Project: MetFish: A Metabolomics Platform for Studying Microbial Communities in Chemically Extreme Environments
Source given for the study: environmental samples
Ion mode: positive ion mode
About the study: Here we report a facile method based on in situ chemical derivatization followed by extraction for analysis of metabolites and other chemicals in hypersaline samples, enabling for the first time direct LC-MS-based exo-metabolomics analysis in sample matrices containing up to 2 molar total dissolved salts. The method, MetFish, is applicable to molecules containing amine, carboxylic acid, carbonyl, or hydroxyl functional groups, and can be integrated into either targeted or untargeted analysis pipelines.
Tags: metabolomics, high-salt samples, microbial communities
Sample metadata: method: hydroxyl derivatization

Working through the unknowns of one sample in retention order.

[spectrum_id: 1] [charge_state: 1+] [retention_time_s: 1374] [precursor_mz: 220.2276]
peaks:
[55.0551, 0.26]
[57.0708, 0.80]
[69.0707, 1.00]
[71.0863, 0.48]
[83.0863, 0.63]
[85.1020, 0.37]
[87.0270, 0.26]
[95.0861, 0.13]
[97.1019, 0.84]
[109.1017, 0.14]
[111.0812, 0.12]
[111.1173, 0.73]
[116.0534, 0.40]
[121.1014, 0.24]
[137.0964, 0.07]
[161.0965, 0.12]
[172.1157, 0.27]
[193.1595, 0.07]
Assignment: No annotation.

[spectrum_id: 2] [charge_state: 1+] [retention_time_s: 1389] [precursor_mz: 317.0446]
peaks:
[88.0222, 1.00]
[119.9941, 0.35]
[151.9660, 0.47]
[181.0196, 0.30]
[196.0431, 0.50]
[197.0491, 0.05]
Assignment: Candidate ion formulas, none certain: C11H13N2O7S+ 0.10.

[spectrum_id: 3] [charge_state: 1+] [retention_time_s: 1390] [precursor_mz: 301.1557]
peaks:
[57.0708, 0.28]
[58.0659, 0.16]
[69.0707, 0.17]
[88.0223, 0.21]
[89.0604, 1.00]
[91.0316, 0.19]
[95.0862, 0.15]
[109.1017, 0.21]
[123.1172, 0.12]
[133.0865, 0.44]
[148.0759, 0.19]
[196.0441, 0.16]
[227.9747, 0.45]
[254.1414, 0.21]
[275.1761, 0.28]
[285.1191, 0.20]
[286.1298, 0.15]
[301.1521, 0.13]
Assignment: Fragments with one fitting formula: 133.0865 C6H13O3+, 123.1172 C9H15+, 109.1017 C8H13+, 95.0862 C7H11+, 89.0604 C4H9O2+, 69.0707 C5H9+. Possible markers: 133.0865 (polyethylene glycol unit), 89.0604 (polyethylene glycol unit).

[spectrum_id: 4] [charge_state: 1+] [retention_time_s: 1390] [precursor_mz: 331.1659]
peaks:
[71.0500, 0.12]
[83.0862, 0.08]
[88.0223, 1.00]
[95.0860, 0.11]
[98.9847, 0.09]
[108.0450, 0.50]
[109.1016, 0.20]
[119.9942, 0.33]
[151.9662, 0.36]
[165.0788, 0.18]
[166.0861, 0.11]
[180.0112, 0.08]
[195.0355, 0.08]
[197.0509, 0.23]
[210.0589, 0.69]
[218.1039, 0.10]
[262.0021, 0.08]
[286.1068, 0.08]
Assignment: Fragments with one fitting formula: 109.1016 C8H13+, 108.0450 C6H6NO+, 95.0860 C7H11+, 83.0862 C6H11+.

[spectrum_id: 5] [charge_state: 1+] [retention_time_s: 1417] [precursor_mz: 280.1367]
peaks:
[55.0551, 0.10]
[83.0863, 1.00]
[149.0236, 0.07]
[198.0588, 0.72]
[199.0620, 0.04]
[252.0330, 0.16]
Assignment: Best ion formula, uncertain: C15H22NO2S+. (p = 0.67).
Peaks:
m/z 198.0588 C9H12NO2S+ (C6H10 lost)
m/z 83.0863 C6H11+ (C9H11NO2S lost)
m/z 55.0551 C4H7+

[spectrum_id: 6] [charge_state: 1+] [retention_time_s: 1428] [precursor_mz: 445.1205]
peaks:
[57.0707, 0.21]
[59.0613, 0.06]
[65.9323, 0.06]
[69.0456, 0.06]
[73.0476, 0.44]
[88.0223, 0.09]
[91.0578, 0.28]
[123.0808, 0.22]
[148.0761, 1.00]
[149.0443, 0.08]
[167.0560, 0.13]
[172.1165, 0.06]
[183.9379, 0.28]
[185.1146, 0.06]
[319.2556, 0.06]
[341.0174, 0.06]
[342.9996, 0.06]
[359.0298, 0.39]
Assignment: Fragments with one fitting formula: 148.0761 C9H10NO+, 123.0808 C8H11O+.

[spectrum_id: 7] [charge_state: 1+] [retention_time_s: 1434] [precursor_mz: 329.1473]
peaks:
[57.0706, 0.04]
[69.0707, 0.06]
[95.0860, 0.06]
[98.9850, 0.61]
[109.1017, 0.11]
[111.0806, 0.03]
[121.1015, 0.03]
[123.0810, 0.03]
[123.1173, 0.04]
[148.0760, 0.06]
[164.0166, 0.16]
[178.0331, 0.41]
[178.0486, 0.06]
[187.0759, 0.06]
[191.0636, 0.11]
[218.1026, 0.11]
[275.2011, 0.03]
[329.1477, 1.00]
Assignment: Best ion formula, uncertain: C16H22N2NaO4+. This ion alone may not settle the call.

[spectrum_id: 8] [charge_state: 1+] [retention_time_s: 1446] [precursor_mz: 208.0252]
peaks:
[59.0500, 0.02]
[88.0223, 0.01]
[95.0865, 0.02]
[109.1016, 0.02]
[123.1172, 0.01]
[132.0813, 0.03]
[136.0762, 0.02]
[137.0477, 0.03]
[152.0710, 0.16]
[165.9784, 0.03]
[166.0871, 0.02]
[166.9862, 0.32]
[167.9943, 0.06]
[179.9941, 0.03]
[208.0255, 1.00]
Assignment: No confident match or formula.
